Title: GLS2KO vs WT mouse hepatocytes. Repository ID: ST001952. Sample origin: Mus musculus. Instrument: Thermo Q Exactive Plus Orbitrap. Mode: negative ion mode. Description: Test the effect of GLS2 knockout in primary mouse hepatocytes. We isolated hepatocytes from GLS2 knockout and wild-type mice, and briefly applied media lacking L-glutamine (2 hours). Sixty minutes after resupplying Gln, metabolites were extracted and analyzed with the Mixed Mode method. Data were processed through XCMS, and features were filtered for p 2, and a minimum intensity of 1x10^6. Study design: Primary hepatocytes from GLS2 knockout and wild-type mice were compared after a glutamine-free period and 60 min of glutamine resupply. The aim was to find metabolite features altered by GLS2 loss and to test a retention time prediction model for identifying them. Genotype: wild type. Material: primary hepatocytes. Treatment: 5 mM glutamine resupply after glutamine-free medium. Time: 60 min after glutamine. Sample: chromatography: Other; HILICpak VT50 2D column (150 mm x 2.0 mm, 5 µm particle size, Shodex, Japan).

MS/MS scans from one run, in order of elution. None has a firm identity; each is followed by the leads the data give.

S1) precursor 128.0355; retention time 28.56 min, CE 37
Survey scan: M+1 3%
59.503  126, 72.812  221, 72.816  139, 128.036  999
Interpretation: Ion formula probably C5H6NO3-. A better scan would help confirm this.

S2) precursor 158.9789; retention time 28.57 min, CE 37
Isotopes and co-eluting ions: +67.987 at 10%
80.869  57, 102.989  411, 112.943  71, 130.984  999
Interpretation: Reads as inorganic or metal-containing ion. Confidence 0.65.

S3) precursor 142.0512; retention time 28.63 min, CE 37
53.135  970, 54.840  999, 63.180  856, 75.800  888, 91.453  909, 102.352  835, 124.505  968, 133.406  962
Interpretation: Ion formula probably C6H8NO3-. This ion alone may not settle the call. Some main peaks are unassigned, so the spectrum may be mixed.

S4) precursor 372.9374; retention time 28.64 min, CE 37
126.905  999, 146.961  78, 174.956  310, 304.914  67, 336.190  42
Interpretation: Reads as inorganic or metal-containing ion. Confidence 0.80.

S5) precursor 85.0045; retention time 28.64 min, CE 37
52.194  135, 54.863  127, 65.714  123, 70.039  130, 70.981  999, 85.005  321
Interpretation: Composition C2HN2O2-; not identified further. A better scan would help confirm this. Some main peaks are unassigned, so the spectrum may be mixed.

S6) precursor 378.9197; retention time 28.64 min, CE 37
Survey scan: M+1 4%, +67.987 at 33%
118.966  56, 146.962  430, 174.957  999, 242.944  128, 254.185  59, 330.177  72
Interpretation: Reads as inorganic or metal-containing ion. Confidence 0.80.

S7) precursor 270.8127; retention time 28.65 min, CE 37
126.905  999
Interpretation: Reads as inorganic or metal-containing ion. Confidence 0.65.

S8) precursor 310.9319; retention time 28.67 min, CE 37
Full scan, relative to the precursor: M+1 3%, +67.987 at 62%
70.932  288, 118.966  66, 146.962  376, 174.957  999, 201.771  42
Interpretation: Reads as inorganic or metal-containing ion. Confidence 0.65.

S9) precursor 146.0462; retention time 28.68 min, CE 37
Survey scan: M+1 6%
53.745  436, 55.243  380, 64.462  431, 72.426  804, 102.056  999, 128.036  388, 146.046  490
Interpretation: [M-H]- of C5H9NO4; probably glutamic acid, NC(CCC(=O)O)C(=O)O or a near isomer. Some main peaks are unassigned, so the spectrum may be mixed.

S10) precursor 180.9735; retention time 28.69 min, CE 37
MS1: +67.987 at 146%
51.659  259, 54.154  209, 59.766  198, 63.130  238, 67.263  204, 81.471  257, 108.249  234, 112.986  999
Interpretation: Composition C3HF3NaO4-; not identified further. This ion alone may not settle the call. Some main peaks are unassigned, so the spectrum may be mixed.

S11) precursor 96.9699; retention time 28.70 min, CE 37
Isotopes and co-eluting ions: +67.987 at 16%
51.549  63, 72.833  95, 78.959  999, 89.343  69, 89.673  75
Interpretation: Composition H2O4P-; not identified further. May be an in-source fragment. Confidence 0.96.
Peak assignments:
- 78.959 O3P-

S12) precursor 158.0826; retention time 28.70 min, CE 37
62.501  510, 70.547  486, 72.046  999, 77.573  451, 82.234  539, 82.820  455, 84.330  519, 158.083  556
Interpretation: Composition C7H12NO3-; not identified further. A better scan would help confirm this. Some main peaks are unassigned, so the spectrum may be mixed.

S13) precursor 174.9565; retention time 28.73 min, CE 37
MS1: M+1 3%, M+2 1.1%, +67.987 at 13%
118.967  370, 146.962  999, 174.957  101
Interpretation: Reads as inorganic or metal-containing ion. Confidence 0.80.

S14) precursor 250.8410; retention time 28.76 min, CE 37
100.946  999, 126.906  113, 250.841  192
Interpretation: Reads as inorganic or metal-containing ion. Confidence 0.65.

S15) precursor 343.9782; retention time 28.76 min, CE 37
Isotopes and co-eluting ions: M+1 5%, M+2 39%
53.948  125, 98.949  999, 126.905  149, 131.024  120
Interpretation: Reads as inorganic or metal-containing ion. Confidence 0.65.

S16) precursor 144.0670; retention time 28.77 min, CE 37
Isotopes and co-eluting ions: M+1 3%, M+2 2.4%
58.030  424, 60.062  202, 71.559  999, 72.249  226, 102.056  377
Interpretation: Composition C6H10NO3-; not identified further. Some main peaks are unassigned, so the spectrum may be mixed.

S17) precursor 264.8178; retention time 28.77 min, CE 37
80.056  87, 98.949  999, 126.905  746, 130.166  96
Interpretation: Reads as inorganic or metal-containing ion. Confidence 0.65.

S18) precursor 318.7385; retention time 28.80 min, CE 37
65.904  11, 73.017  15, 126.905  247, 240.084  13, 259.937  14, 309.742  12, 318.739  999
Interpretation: Reads as inorganic or metal-containing ion. Confidence 0.65.

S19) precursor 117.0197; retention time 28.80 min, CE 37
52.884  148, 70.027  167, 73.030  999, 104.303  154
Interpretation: Composition C4H5O4-; not identified further. A better scan would help confirm this. Confidence 0.98.
Peak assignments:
- 73.030 C3H5O2-

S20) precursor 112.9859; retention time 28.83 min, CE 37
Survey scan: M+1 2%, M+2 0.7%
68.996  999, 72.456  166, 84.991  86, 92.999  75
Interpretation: Likely formula C2HF3O2 ([M-H]-, ion C2F3O2-). Class: Carboxylic acids and derivatives. Confidence 0.99.
Possible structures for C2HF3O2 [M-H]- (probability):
- Trifluoroacetic acid, O=C(O)C(F)(F)F: 0.48
- 2,2-difluoro-2-hydroxyacetyl fluoride, O=C(F)C(O)(F)F: 0.17
- fluoro 2,2-difluoroacetate, O=C(OF)C(F)F: 0.03
- none of these: 0.32
Peak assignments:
- 68.996 CF3-
- 84.991 CF3O-

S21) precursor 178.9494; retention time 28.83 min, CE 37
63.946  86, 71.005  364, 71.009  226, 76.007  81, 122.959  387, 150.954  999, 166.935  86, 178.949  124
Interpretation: Reads as inorganic or metal-containing ion. Confidence 0.65.

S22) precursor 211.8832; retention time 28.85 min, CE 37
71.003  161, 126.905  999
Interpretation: Reads as inorganic or metal-containing ion. Confidence 0.65.
